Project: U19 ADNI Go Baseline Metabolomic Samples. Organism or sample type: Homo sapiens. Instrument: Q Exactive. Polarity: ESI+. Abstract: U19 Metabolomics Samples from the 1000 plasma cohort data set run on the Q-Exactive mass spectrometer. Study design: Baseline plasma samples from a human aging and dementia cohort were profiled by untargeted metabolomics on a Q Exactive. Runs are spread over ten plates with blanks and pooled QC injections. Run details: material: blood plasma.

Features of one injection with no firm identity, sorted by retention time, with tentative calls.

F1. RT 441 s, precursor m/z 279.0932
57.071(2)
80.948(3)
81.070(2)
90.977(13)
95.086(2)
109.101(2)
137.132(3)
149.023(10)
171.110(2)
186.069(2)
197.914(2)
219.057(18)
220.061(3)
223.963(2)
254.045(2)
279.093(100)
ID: Composition C18H16OP+; not identified further.

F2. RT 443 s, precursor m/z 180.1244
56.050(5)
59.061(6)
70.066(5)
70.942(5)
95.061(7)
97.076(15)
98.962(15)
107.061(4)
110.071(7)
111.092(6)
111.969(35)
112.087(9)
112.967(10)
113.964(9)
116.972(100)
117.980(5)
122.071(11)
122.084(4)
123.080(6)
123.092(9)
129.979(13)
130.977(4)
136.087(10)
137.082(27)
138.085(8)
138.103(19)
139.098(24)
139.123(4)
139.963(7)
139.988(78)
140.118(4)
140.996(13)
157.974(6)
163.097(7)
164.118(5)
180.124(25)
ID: Tentative composition C8H14N5+. This ion alone may not settle the call. Some main peaks are unassigned, so the spectrum may be mixed.

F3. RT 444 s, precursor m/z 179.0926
56.050(8) (C3H6N+)
59.061(8) (C2H7N2+)
68.050(8) (C4H6N+)
70.066(6) (C4H8N+)
83.061(6) (C4H7N2+ (loss of C4H4N2O))
95.061(31) (C5H7N2+ (loss of C3H4N2O))
96.056(7) (C4H6N3+ (loss of C4H5NO))
97.076(22) (C5H9N2+ (loss of C3H2N2O))
98.962(6)
109.076(7) (C6H9N2+ (loss of C2H2N2O))
110.072(15) (C5H8N3+ (loss of C3H3NO))
111.092(12) (C6H11N2+ (loss of C2N2O))
111.969(19)
112.087(16) (C5H10N3+ (loss of C3HNO))
113.964(8)
116.972(45)
120.056(6) (C6H6N3+ (loss of C2H5NO))
121.076(8) (C7H9N2+ (loss of CH2N2O))
122.071(11) (C6H8N3+ (loss of C2H3NO))
123.092(9) (C7H11N2+ (loss of CN2O))
124.087(6) (C6H10N3+ (loss of C2HNO))
136.087(25) (C7H10N3+ (loss of HNCO))
137.082(100) (C6H9N4+ (loss of C2H2O))
137.107(7)
138.066(6) (C6H8N3O+ (loss of C2H3N))
138.085(6)
138.103(26)
139.098(22)
139.988(20)
151.098(5) (C7H11N4+ (loss of CO))
152.118(5)
155.933(8)
161.082(10) (C8H9N4+ (loss of H2O))
162.103(10)
163.098(5)
179.092(19) (precursor)
ID: Ion C8H11N4O+, likely [M+H]+ of C8H10N4O; structure open.
